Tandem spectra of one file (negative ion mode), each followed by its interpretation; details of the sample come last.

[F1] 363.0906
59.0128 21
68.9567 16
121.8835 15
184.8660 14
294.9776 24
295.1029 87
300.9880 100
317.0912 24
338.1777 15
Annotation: Best ion formula, uncertain: C12H20NaO11-. Another ion of the same compound would help confirm this. Some main peaks are unassigned, so the spectrum may be mixed. Observed at 2.8 min. CE 40.

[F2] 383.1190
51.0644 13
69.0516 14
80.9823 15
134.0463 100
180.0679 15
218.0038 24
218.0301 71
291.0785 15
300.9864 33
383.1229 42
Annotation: Best ion formula, uncertain: C14H23O12-. This scan alone may not settle the call. Some main peaks are unassigned, so the spectrum may be mixed. Observed at 2.8 min. CE 40.

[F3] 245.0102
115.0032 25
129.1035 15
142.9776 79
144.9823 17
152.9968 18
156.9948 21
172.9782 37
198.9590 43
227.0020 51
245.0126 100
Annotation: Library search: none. Formula: undetermined. Observed at 2.8 min. CE 40.

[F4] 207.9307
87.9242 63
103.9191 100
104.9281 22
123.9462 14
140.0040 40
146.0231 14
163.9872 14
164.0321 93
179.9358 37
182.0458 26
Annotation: Reads as inorganic or metal-containing ion. Observed at 2.8 min. CE 40.

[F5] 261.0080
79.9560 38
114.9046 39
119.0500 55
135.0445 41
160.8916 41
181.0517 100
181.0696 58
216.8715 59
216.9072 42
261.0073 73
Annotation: Reads as inorganic or metal-containing ion. This scan alone may not settle the call. The spectrum may be mixed. Observed at 2.8 min. CE 40.

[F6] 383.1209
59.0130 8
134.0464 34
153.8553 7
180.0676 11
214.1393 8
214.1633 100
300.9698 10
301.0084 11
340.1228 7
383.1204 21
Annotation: Best ion formula, uncertain: C14H23O12-. This scan alone may not settle the call. Some main peaks are unassigned, so the spectrum may be mixed. Observed at 2.8 min. CE 40.

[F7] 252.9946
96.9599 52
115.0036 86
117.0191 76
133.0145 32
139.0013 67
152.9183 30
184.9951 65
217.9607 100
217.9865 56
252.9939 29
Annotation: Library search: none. Formula: undetermined. The spectrum may be mixed. Observed at 2.7 min. CE 40.

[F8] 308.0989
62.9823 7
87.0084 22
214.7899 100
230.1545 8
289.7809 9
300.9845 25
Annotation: Best ion formula, uncertain: C11H18NO9-. This scan alone may not settle the call. Some main peaks are unassigned, so the spectrum may be mixed. Observed at 2.8 min. CE 40.

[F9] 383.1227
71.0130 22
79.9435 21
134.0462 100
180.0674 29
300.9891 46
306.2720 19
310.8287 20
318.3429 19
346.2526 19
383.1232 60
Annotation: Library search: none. Formula: undetermined. Observed at 2.8 min. CE 40.

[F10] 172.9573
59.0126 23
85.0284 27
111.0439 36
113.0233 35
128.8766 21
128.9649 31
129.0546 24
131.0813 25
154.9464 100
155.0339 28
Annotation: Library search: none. Formula: undetermined. Precursor loses H2O to 154.9464. The spectrum may be mixed. Observed at 2.8 min. CE 40.

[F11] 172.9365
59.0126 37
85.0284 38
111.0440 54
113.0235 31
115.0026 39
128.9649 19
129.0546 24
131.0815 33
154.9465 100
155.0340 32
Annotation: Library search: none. Formula: undetermined. The spectrum may be mixed. Observed at 2.7 min. CE 40.

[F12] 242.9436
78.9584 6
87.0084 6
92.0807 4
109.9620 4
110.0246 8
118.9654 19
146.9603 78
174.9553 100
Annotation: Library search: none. Formula: undetermined. Observed at 2.8 min. CE 40.

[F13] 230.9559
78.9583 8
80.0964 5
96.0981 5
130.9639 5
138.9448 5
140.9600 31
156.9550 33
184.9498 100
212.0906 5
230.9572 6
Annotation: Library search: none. Formula: undetermined. Precursor loses CH2O2 to 184.9498, C2H2O3 to 156.9550. Observed at 2.8 min. CE 40.

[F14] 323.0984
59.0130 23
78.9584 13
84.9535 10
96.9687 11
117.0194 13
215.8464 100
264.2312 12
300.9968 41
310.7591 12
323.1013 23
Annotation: Best ion formula, uncertain: C12H19O10-. This scan alone may not settle the call. Some main peaks are unassigned, so the spectrum may be mixed. Observed at 2.7 min. CE 40.

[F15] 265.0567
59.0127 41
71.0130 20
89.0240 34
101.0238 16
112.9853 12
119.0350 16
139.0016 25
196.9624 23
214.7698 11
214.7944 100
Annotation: Ion formula C9H13O9-; adduct and structure open. This scan alone may not settle the call. The spectrum may be mixed. Observed at 2.8 min. CE 40.

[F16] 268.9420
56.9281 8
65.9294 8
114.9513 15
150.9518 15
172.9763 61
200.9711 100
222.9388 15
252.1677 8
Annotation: Reads as inorganic or metal-containing ion. The spectrum may be mixed. Observed at 2.7 min. CE 40.

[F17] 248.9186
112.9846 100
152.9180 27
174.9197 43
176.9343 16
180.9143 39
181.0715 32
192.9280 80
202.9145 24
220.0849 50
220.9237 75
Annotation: Reads as inorganic or metal-containing ion. The spectrum may be mixed. Observed at 2.7 min. CE 40.

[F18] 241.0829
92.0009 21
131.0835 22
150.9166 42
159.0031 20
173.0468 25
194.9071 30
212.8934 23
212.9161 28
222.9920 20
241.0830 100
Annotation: Reads as inorganic or metal-containing ion. This scan alone may not settle the call. Observed at 2.8 min. CE 40.

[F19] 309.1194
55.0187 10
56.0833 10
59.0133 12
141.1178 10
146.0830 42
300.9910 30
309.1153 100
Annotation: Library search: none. Formula: undetermined. The spectrum may be mixed. Observed at 2.8 min. CE 40.

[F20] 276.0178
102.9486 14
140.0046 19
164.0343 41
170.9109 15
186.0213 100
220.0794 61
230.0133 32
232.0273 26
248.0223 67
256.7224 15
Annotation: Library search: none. Formula: undetermined. Precursor loses CO to 248.0223, CO2 to 232.0273. Observed at 2.8 min. CE 40.

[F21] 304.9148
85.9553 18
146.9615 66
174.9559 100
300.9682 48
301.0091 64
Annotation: Reads as inorganic or metal-containing ion. Observed at 2.7 min. CE 40.

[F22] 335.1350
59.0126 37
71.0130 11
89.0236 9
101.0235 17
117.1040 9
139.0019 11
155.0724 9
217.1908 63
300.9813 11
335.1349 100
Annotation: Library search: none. Formula: undetermined. Observed at 2.7 min. CE 40.

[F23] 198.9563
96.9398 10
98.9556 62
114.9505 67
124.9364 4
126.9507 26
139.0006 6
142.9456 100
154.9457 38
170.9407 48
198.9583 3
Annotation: Reads as inorganic or metal-containing ion. The spectrum may be mixed. Observed at 2.7 min. CE 40.

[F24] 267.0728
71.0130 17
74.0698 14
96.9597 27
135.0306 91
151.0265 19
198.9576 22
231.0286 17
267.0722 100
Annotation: Best ion formula, uncertain: C10H11N4O5-. Observed at 2.8 min. CE 40.
Fragment ions: 71.0130: C3H3O2- (C7H8N4O3 lost); 135.0306: C5H3N4O- (C5H8O4 lost); 151.0265: C7H5NO3-•; 267.0722: C10H11N4O5- precursor

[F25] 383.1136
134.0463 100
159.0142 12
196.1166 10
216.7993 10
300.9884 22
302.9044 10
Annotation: Best ion formula, uncertain: C21H19O7-. Some main peaks are unassigned, so the spectrum may be mixed. Observed at 2.7 min. CE 40.

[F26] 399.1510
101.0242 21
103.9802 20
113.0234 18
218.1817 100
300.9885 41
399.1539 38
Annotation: Best ion formula, uncertain: C15H27O12-. Some main peaks are unassigned, so the spectrum may be mixed. Observed at 2.8 min. CE 40.

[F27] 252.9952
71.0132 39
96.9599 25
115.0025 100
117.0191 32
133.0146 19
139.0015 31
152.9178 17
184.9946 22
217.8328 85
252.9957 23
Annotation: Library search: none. Formula: undetermined. The spectrum may be mixed. Observed at 2.7 min. CE 40.

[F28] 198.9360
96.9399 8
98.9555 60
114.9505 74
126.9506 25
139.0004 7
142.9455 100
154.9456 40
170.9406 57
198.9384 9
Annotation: Reads as inorganic or metal-containing ion. Observed at 2.8 min. CE 40.

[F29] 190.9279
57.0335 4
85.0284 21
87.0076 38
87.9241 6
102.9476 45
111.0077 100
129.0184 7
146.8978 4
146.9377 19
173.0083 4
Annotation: Reads as inorganic or metal-containing ion. The spectrum may be mixed. Observed at 2.7 min. CE 40.

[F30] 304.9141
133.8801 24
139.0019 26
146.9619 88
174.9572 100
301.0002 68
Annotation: Reads as inorganic or metal-containing ion. The spectrum may be mixed. Observed at 2.7 min. CE 40.

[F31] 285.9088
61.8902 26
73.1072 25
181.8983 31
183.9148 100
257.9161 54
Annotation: Reads as inorganic or metal-containing ion. Observed at 2.7 min. CE 40.

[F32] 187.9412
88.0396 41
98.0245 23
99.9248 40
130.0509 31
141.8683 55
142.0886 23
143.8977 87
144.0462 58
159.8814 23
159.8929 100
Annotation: Reads as inorganic or metal-containing ion. The spectrum may be mixed. Observed at 2.7 min. CE 40.

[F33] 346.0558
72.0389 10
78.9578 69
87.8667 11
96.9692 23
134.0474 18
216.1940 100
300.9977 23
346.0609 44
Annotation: Ion formula C10H13N5O7P-; adduct and structure open. Observed at 2.8 min. CE 40.

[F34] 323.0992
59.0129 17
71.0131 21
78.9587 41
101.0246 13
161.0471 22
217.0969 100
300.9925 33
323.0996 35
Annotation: Best ion formula, uncertain: C12H19O10-. This scan alone may not settle the call. Some main peaks are unassigned, so the spectrum may be mixed. Observed at 2.7 min. CE 40.

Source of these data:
Species: Triticum aestivum
Acquired on: Thermo Q Exactive HF-X Orbitrap
Material: grain
Method: negative polarity, C18
Extract: 80% methanol
Strain: Zhoumai 22
This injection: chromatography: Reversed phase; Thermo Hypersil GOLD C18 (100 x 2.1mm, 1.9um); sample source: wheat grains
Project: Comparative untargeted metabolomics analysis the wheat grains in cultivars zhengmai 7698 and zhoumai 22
